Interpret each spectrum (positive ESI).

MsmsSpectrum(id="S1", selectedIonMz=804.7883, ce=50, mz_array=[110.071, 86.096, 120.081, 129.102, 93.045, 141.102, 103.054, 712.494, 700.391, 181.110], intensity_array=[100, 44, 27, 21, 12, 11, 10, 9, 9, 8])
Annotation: Low-mass fragments fit 141.102 C7H13N2O+, 129.102 C6H13N2O+, 120.081 C8H10N+, 110.071 C5H8N3+, 103.054 C8H7+, 93.045 C5H5N2+, 86.096 C5H12N+. Eluted at 16.5 min.

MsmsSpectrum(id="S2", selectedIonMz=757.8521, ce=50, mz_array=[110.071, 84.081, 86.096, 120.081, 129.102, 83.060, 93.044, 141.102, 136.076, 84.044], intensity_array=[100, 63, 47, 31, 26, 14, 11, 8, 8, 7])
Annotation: Low-mass fragments fit 141.102 C7H13N2O+, 136.076 C8H10NO+, 129.102 C6H13N2O+, 120.081 C8H10N+, 110.071 C5H8N3+, 93.044 C5H5N2+, 86.096 C5H12N+, 84.081 C5H10N+, 84.044 C4H6NO+, 83.060 C4H7N2+. The spectrum may be mixed. Eluted at 16.5 min.

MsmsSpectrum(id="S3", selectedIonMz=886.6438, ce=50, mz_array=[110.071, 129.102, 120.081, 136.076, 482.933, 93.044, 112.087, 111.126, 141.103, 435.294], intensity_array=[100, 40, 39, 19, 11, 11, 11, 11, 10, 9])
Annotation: Low-mass fragments fit 136.076 C8H10NO+, 129.102 C6H13N2O+, 120.081 C8H10N+, 112.087 C5H10N3+, 110.071 C5H8N3+, 93.044 C5H5N2+. The spectrum may be mixed. Eluted at 16.1 min.

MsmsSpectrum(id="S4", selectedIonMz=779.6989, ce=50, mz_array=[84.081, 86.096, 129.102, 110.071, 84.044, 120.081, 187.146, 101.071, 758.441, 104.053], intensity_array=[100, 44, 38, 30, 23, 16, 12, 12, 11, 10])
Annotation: Low-mass fragments fit 129.102 C6H13N2O+, 120.081 C8H10N+, 110.071 C5H8N3+, 101.071 C4H9N2O+, 86.096 C5H12N+, 84.081 C5H10N+, 84.044 C4H6NO+. The spectrum may be mixed. Eluted at 15.8 min.

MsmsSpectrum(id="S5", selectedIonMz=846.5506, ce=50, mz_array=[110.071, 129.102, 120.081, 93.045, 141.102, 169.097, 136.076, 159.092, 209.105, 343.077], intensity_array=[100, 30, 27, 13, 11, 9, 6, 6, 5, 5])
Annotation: Low-mass fragments fit 169.097 C8H13N2O2+, 141.102 C7H13N2O+, 129.102 C6H13N2O+, 120.081 C8H10N+, 110.071 C5H8N3+, 93.045 C5H5N2+. Eluted at 15.8 min.

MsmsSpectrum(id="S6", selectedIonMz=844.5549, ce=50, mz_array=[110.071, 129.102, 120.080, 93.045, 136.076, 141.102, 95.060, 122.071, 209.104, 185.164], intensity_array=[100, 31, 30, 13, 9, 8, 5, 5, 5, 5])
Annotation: Low-mass fragments fit 141.102 C7H13N2O+, 136.076 C8H10NO+, 129.102 C6H13N2O+, 122.071 C6H8N3+, 120.080 C8H10N+, 110.071 C5H8N3+, 95.060 C5H7N2+, 93.045 C5H5N2+. The spectrum may be mixed. Eluted at 16.0 min.

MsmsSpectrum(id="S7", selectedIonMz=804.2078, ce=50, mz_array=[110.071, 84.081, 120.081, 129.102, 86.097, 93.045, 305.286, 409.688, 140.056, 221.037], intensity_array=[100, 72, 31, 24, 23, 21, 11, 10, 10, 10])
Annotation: Low-mass fragments fit 129.102 C6H13N2O+, 120.081 C8H10N+, 110.071 C5H8N3+, 93.045 C5H5N2+, 86.097 C5H12N+, 84.081 C5H10N+. The spectrum may be mixed. Eluted at 15.6 min.

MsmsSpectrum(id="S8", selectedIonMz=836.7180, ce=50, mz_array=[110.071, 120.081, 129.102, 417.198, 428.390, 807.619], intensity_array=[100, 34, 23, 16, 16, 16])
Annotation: Low-mass fragments fit 129.102 C6H13N2O+, 120.081 C8H10N+, 110.071 C5H8N3+. Eluted at 15.8 min.

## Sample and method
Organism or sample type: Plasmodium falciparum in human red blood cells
Mass spectrometer: Thermo Orbitrap Exploris 240
Material: red blood cells
Strain: PfD7-GFP
Time: 8 h
Dose: 41 µM
Health: infected
Sample metadata: chromatography: HILIC; Atlantis Premier BEH Z-HILIC (100 x 2.1mm, 1.7um)
Study: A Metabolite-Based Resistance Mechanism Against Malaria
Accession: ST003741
